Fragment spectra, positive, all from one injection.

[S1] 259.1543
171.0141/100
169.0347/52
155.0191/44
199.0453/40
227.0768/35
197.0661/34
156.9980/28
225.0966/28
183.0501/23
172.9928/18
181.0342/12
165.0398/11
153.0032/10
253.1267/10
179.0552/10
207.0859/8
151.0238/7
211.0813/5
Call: Ion formula probably C13H23O5+. Another ion of the same compound would help confirm this. Much of the strong signal is not assigned to this ion. Eluted at 295 s.

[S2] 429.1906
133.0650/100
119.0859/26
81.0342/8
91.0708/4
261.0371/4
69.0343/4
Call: Ion formula probably C24H29O7+. (p = 0.88). Eluted at 280 s.
Assigned peaks: 133.0650 C9H9O+ | 119.0859 C9H11+ | 81.0342 C5H5O+

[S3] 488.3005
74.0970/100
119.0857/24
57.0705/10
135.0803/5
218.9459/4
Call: Formula candidates: C28H42NO6+ (78% of fragment height). If C28H42NO6+: fragment formulas: 135.0803 C9H11O+, 119.0857 C9H11+, 74.0970 C4H12N+, 57.0705 C4H9+. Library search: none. Eluted at 308 s.

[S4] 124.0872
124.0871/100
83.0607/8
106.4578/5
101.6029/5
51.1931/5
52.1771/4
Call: Ion formula C6H10N3+; adduct and structure open. This scan alone may not settle the call. Eluted at 288 s.

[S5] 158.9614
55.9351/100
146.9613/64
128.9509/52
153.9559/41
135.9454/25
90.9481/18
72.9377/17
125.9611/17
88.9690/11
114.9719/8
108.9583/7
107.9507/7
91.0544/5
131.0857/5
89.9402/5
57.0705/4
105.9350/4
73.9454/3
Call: Likely inorganic or metal-containing ion. (p = 0.80). Eluted at 274 s.

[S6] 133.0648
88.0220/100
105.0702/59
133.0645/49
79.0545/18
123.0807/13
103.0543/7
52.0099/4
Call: Ion formula C9H9O+; adduct and structure open. Eluted at 307 s.

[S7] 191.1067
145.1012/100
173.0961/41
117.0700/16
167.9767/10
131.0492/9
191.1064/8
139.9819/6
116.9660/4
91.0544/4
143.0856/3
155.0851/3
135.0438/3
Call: Likely Butylphthalide, CCCCC1OC(=O)c2ccccc21 (C12H14O2, [M+H]+). Likely class: Benzofurans. (p = 0.74). Eluted at 273 s.
Assigned peaks: 191.1064 C12H15O2+ precursor | 173.0961 C12H13O+ (H2O lost) | 145.1012 C11H13+ (CH2O2 lost) | 131.0492 C9H7O+ (C3H8O lost) | 117.0700 C9H9+ (C3H6O2 lost)
Candidates for C12H14O2 [M+H]+, with the chance of each: Butylphthalide, CCCCC1OC(=O)c2ccccc21: 0.74 | other: 0.26

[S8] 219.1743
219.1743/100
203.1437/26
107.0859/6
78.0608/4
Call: Ion C15H23O+, likely [M+H]+ of C15H22O; structure open. (p = 0.71). Eluted at 311 s.
Assigned peaks: 219.1743 C15H23O+ precursor | 203.1437 C14H19O+ (CH4 lost) | 107.0859 C8H11+
Candidates for C15H22O [M+H]+, with the chance of each: cyclopentadec-3-en-8-yn-1-one, O=C1CC=CCCCC#CCCCCCC1: 0.19 | 3-(4-tetracyclo[6.2.1.13,6.02,7]dodec-9-enyl)propan-1-ol, OCCCC1CC2CC1C1C3C=CC(C3)C21: 0.05 | other: 0.76

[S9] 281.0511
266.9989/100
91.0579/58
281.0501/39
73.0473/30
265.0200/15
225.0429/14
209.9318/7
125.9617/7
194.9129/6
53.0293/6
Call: Likely siloxane background ion. (p = 0.95). Eluted at 287 s.

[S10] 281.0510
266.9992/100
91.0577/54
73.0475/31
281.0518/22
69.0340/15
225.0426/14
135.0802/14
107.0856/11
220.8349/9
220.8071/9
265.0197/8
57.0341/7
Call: Likely siloxane background ion. (p = 0.95). Eluted at 308 s.

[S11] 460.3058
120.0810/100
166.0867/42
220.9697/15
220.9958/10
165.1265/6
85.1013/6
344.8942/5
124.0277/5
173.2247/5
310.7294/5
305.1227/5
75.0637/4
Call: Ion C27H42NO5+, likely [M+H]+ of C27H41NO5; structure open. Likely class: Carboxylic acids and derivatives. (p = 0.78). Eluted at 272 s.
Assigned peaks: 166.0867 C9H12NO2+ | 120.0810 C8H10N+ | 85.1013 C6H13+

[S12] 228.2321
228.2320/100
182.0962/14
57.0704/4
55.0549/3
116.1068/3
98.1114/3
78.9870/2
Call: Ion C14H30NO+, likely [M+H]+ of C14H29NO; structure open. Eluted at 302 s.

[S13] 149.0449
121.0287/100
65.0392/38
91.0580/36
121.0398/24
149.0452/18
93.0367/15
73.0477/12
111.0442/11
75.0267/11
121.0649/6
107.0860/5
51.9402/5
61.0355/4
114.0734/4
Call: By mass alone: 111.0442 C6H7O2+. No formula scored well. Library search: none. Eluted at 276 s.

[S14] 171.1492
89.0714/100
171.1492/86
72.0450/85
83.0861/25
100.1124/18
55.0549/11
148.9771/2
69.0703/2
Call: Ion C9H19N2O+, likely [M+H]+ of C9H18N2O; structure open. (p = 0.90). Eluted at 307 s.
Assigned peaks: 171.1492 C9H19N2O+ precursor | 100.1124 C6H14N+ (C3H5NO lost) | 89.0714 C3H9N2O+ (C6H10 lost) | 83.0861 C6H11+ (C3H8N2O lost) | 72.0450 C3H6NO+ (C6H13N lost) | 55.0549 C4H7+
Candidates for C9H18N2O [M+H]+, with the chance of each: 3-Cyclohexyl-1,1-dimethylurea, CN(C)C(=O)NC1CCCCC1: 0.28 | other: 0.72

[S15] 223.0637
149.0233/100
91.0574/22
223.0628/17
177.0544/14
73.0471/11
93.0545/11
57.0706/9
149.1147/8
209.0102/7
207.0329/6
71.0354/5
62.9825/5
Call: Likely calcium adduct ion: CaC10H15O3+. (p = 0.57). Eluted at 276 s.

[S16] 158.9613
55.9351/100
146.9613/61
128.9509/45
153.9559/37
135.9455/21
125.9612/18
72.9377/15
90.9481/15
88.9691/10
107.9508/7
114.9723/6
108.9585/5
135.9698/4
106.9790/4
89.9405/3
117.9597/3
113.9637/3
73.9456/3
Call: Likely inorganic or metal-containing ion. (p = 0.80). Eluted at 312 s.

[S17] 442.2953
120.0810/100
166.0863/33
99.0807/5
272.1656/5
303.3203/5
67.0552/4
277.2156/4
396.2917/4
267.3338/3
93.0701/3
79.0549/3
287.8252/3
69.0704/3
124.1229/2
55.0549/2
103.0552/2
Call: Ion C27H40NO4+, likely [M+H]+ of C27H39NO4; structure open. Likely class: Carboxylic acids and derivatives. (p = 0.87). Eluted at 272 s.
Assigned peaks: 272.1656 C17H22NO2+ | 166.0863 C9H12NO2+ | 120.0810 C8H10N+ | 99.0807 C6H11O+ | 67.0552 C5H7+

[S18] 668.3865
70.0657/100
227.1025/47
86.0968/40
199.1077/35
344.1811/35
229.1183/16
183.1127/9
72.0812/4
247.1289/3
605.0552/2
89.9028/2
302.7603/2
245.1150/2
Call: Ion formula probably C32H54N5O10+. (p = 0.66). Eluted at 276 s.
Assigned peaks: 229.1183 C10H17N2O4+ | 227.1025 C10H15N2O4+ | 199.1077 C9H15N2O3+ | 183.1127 C9H15N2O2+ | 86.0968 C5H12N+ | 70.0657 C4H8N+

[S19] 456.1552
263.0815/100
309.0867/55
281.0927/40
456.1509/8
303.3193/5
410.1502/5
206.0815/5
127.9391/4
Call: Ion C26H22N3O5+, likely [M+H]+ of C26H21N3O5; structure open. (p = 0.90). Eluted at 294 s.
Assigned peaks: 456.1509 C26H22N3O5+ precursor | 410.1502 C25H20N3O3+ (CH2O2 lost) | 309.0867 C17H13N2O4+ | 281.0927 C16H13N2O3+ | 263.0815 C16H11N2O2+ | 206.0815 C11H12NO3+
Candidates for C26H21N3O5 [M+H]+, with the chance of each: O=C(NC(Cc1ccccc1)C(=O)O)c1cc2c([nH]c3ccccc32)c(-c2ccc(CO)o2)n1 (in silico): 0.21 | other: 0.79

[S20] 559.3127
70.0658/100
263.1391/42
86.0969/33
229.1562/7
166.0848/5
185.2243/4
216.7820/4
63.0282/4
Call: Ion formula probably C29H43N4O7+. (p = 0.67). Eluted at 274 s.
Assigned peaks: 263.1391 C14H19N2O3+ | 86.0969 C5H12N+ | 70.0658 C4H8N+

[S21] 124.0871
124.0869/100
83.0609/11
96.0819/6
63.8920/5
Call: Ion formula C6H10N3+; adduct and structure open. Eluted at 298 s.

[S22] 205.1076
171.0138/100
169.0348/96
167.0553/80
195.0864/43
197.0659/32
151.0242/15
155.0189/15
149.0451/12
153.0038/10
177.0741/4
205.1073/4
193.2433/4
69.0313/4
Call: Neutral losses: C4H8 to 149.0451. By mass alone: 149.0451 C5H9O5+. No formula scored well. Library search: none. Eluted at 273 s.

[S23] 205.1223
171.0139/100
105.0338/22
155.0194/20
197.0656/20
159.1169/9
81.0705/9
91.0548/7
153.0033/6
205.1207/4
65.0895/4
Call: Ion C13H17O2+, likely [M+H]+ of C13H16O2; structure open. Much of the strong signal is not assigned to this ion. Eluted at 276 s.

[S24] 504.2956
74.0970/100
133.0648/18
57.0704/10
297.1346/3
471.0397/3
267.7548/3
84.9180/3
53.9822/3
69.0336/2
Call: Formula candidates: C28H42NO7+ (76% of fragment height). If C28H42NO7+: fragments: 133.0648 C9H9O+, 57.0704 C4H9+. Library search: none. Eluted at 292 s.

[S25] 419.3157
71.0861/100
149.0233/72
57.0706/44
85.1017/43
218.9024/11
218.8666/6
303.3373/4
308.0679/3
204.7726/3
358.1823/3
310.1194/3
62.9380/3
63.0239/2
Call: Ion C26H43O4+, likely [M+H]+ of C26H42O4; structure open. Likely class: Benzene and substituted derivatives. (p = 0.96). Eluted at 286 s.
Assigned peaks: 149.0233 C8H5O3+ | 85.1017 C6H13+ | 71.0861 C5H11+ | 57.0706 C4H9+
Candidates for C26H42O4 [M+H]+, with the chance of each: Diisononyl phthalate, CC(C)CCCCCCOC(=O)c1ccccc1C(=O)OCCCCCCC(C)C: 0.30 | Bis(3,5,5-trimethylhexyl) phthalate, CC(CCOC(=O)c1ccccc1C(=O)OCCC(C)CC(C)(C)C)CC(C)(C)C: 0.05 | bis(2,4-dimethylheptyl) benzene-1,2-dicarboxylate, CCCC(C)CC(C)COC(=O)c1ccccc1C(=O)OCC(C)CC(C)CCC: 0.03 | other: 0.62

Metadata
Listed for the study as a whole: Botrytis cinerea, Bacillus subtilis
Acquired on: Q Exactive HF
Preparation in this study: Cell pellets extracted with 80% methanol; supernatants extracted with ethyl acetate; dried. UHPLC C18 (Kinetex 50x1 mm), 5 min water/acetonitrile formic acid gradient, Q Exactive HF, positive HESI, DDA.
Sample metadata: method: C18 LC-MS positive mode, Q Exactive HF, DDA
Dataset: Botrytis-Bacillus - Interaction
